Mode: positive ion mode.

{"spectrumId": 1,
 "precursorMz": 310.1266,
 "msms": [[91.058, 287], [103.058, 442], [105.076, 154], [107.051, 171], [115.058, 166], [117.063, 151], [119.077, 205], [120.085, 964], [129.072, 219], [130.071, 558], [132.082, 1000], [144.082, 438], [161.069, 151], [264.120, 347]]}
Tentative composition C15H20NO6+. Some main peaks are unassigned, so the spectrum may be mixed. tR 61 s.

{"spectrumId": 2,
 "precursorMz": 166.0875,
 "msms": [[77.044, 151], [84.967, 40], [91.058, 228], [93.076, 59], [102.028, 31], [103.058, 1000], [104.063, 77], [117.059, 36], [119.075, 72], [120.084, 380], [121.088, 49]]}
Tentative composition C9H12NO2+. Some main peaks are unassigned, so the spectrum may be mixed. tR 61 s.

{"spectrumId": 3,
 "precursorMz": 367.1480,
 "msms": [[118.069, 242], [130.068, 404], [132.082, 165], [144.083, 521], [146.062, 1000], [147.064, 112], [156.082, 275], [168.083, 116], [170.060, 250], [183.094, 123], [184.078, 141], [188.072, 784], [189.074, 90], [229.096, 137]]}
Ion formula C17H23N2O7+; adduct and structure open. A better scan would help confirm this. Some main peaks are unassigned, so the spectrum may be mixed. tR 135 s.

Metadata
Source: Mus musculus
Mass spectrometer: maXis 4G
Run details: extract: methanol-water (7:3); treatment: taurocholic acid gavage; material: liver
Title: Bile acids gavage experiment
